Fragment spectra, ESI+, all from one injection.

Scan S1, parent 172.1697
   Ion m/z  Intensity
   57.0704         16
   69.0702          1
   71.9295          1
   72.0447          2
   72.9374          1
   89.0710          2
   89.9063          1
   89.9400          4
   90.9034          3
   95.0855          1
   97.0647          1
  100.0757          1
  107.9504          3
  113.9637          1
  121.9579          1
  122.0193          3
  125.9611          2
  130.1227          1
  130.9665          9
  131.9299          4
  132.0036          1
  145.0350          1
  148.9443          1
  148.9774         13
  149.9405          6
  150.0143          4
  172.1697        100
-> Likely formula C10H21NO ([M+H]+, ion C10H22NO+). tR 4.6 min.

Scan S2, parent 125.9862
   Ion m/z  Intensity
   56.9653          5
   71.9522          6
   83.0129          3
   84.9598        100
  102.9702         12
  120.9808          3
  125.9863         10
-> Probably not a sample metabolite as such: calcium adduct ion, CaC3H4NO2+. tR 4.6 min.

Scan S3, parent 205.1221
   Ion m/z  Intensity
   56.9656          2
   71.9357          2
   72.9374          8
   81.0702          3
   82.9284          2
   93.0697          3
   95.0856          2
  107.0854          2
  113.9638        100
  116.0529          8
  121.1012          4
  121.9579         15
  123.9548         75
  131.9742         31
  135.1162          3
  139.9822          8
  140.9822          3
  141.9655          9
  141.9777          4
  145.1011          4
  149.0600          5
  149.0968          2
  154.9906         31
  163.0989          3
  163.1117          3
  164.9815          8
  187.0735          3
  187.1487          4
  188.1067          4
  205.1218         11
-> Ion formula C13H17O2+; adduct and structure open. May be an in-source fragment. Some main peaks are unassigned, so the spectrum may be mixed. tR 4.6 min.

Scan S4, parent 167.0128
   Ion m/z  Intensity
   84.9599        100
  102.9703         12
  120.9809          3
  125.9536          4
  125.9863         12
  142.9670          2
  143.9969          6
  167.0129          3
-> Reads as inorganic or metal-containing ion. tR 4.7 min.

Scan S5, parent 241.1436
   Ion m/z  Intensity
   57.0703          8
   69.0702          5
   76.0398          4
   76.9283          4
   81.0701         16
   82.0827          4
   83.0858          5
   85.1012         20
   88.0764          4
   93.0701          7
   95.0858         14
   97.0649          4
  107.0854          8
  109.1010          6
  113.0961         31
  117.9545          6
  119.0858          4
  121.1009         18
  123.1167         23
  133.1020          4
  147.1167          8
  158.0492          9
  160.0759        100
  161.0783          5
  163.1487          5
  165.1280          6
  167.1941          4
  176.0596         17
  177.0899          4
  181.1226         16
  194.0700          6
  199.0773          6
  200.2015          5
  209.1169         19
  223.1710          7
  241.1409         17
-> Tentative composition C13H21O4+. This scan alone may not settle the call. tR 4.6 min.
Fragment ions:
- 241.1409 C13H21O4+ precursor
- 209.1169 C12H17O3+ (loss of CH4O)
- 181.1226 C11H17O2+ (loss of C2H4O2)
- 165.1280 C11H17O+ (loss of C2H4O3)
- 163.1487 C12H19+ (loss of CH2O4)
- 147.1167 C11H15+ (loss of C2H6O4)
- 133.1020 C10H13+
- 123.1167 C9H15+
- 121.1009 C9H13+
- 113.0961 C7H13O+
- 109.1010 C8H13+
- 107.0854 C8H11+
- 97.0649 C6H9O+
- 95.0858 C7H11+
- 93.0701 C7H9+
- 85.1012 C6H13+
- 83.0858 C6H11+
- 81.0701 C6H9+
- 69.0702 C5H9+
- 57.0703 C4H9+
Ranked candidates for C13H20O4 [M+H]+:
- Cedarmycin A, C=C1C(=O)OCC1COC(=O)CCCC(C)C: 0.08
- [(1R,2R)-2-methyl-3-oxo-2-(3-oxobutyl)cyclohexyl] acetate, CC(=O)CCC1(C)C(=O)CCCC1OC(C)=O: 0.04
- CC(=O)OCC1C2CCC(C2)C1COC(C)=O: 0.03
- none of these: 0.85

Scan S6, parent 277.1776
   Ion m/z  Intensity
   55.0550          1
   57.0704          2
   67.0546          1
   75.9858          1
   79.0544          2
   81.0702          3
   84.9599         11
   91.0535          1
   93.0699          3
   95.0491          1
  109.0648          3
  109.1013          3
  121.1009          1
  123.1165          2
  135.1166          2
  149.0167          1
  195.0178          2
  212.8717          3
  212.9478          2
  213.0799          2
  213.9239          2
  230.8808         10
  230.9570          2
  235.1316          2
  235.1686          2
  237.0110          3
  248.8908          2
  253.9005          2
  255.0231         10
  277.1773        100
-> Tentative composition C15H26NaO3+. This scan alone may not settle the call. tR 4.7 min.

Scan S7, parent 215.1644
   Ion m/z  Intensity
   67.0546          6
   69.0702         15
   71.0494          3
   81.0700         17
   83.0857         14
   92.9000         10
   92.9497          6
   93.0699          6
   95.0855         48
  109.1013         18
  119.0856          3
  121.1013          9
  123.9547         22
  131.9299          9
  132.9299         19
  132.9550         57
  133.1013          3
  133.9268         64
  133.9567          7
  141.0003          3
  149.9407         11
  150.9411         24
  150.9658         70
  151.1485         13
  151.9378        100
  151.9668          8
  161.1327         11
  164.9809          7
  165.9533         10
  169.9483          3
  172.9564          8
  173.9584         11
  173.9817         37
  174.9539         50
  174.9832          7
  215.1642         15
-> Likely formula C12H22O3 ([M+H]+, ion C12H23O3+). Some main peaks are unassigned, so the spectrum may be mixed. tR 4.7 min.

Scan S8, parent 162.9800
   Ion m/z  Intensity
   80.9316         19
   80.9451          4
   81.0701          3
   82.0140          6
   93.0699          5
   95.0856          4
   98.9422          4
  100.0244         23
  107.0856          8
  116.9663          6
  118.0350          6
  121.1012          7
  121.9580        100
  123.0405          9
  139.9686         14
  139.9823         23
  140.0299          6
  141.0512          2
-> Unknown. tR 4.6 min.

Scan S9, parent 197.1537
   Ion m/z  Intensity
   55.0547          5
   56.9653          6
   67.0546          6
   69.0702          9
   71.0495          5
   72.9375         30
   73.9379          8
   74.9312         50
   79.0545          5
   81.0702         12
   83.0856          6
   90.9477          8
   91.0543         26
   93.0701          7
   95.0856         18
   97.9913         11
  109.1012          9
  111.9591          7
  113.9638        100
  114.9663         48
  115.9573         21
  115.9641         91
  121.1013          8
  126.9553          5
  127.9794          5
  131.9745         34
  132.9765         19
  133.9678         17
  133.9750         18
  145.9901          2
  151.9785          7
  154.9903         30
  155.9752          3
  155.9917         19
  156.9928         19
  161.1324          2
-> Tentative composition C12H21O2+. Some main peaks are unassigned, so the spectrum may be mixed. tR 4.7 min.

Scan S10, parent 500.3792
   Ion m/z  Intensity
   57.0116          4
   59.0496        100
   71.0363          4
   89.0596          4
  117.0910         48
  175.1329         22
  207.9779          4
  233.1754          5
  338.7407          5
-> [M+NH4]+ of C24H50O9, probably PPG (8), CC(O)COC(C)COC(C)COC(C)COC(C)COC(C)COC(C)COC(C)CO. tR 4.6 min.
Fragment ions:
- 233.1754 C12H25O4+
- 175.1329 C9H19O3+
- 117.0910 C6H13O2+
- 59.0496 C3H7O+
Ranked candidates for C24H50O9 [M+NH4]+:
- PPG (8), CC(O)COC(C)COC(C)COC(C)COC(C)COC(C)COC(C)COC(C)CO: 0.71
- CC(O)COC(C)COC(C)COC(C)COCC(C)OCC(C)OCC(C)OCC(C)O: 0.06
- none of these: 0.23

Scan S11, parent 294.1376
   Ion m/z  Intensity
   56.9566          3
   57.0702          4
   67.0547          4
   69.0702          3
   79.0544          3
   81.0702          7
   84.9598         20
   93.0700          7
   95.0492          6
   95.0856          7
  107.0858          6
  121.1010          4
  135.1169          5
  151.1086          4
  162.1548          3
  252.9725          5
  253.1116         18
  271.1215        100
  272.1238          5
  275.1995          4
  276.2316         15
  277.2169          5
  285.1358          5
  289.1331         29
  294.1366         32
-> Fragments with one fitting formula: 135.1169 C10H15+, 107.0858 C8H11+, 95.0856 C7H11+, 95.0492 C6H7O+, 93.0700 C7H9+, 81.0702 C6H9+. tR 4.7 min.

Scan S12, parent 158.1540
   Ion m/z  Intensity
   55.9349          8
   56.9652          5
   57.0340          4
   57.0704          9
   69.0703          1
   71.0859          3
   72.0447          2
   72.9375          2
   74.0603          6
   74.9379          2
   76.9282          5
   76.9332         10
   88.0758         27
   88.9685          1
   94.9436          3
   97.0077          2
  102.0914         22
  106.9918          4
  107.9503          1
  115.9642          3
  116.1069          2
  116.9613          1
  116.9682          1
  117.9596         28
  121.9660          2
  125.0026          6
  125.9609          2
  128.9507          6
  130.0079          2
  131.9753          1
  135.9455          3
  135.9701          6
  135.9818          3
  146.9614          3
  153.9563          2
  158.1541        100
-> Likely formula C9H19NO ([M+H]+, ion C9H20NO+). tR 4.6 min.

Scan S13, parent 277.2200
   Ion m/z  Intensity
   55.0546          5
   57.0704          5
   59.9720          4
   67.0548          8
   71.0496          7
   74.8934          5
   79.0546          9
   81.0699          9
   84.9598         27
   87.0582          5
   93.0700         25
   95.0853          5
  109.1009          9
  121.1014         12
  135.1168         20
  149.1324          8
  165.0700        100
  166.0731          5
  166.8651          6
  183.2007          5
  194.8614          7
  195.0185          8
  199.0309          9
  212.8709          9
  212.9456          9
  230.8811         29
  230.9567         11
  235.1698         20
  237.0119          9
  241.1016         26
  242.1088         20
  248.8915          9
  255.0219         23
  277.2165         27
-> Fragments with one fitting formula: 71.0496 C4H7O+, 67.0548 C5H7+. tR 4.6 min.

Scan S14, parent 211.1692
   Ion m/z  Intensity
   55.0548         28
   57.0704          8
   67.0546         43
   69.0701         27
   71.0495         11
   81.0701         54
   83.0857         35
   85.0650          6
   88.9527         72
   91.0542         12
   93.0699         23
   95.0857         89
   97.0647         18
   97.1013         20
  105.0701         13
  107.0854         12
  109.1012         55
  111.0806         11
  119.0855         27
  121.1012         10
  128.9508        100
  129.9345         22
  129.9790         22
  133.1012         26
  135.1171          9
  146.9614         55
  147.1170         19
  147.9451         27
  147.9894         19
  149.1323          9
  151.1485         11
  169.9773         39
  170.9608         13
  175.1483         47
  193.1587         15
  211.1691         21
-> Tentative composition C13H23O2+. tR 4.7 min.
Fragment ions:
- 211.1691 C13H23O2+ precursor
- 193.1587 C13H21O+ (loss of H2O)
- 175.1483 C13H19+ (loss of 2 H2O)
- 151.1485 C11H19+ (loss of C2H4O2)
- 149.1323 C11H17+ (loss of C2H6O2)
- 147.1170 C11H15+ (loss of C2H8O2)
- 135.1171 C10H15+ (loss of C3H8O2)
- 133.1012 C10H13+ (loss of C3H10O2)
- 121.1012 C9H13+ (loss of C4H10O2)
- 111.0806 C7H11O+
- 109.1012 C8H13+
- 107.0854 C8H11+
- 105.0701 C8H9+
- 97.1013 C7H13+
- 97.0647 C6H9O+
- 95.0857 C7H11+
- 93.0699 C7H9+
- 91.0542 C7H7+
- 85.0650 C5H9O+
- 83.0857 C6H11+
- 81.0701 C6H9+
- 71.0495 C4H7O+
- 69.0701 C5H9+
- 67.0546 C5H7+
- 57.0704 C4H9+
- 55.0548 C4H7+

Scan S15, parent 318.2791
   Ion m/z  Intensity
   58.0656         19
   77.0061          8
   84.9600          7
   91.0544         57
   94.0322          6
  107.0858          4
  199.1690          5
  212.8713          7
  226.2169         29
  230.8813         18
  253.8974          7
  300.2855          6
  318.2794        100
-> Tentative formulas, best first: C21H36NO+ (47% of fragment height). Top candidate: [M+H]+ of C21H35NO. Under C21H36NO+: fragments: 226.2169 C14H28NO+, 107.0858 C8H11+, 91.0544 C7H7+, 58.0656 C3H8N+. tR 4.6 min.

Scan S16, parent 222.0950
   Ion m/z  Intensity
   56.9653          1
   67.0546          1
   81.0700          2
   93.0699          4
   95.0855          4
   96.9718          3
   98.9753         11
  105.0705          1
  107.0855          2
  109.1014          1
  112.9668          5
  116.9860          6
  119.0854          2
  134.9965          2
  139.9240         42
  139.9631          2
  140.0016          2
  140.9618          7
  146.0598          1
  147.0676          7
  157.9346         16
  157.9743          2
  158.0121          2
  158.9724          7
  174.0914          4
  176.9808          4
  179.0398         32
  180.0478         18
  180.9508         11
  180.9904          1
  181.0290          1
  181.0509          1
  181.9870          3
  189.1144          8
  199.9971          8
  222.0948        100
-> Tentative composition C12H16NOS+. This spectrum alone may not be enough to confirm it. tR 4.6 min.

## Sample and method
Organism: Mus musculus
Instrument: Q Exactive
Study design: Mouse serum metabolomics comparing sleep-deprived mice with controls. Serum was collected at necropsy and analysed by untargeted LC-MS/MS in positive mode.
Extract: methanol-water (4:1)
Treatment: control (no sleep deprivation)
Material: serum
Strain: C57BL/6N
Health: healthy
Method: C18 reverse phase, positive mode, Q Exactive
Dataset: ONR Primary - plasma
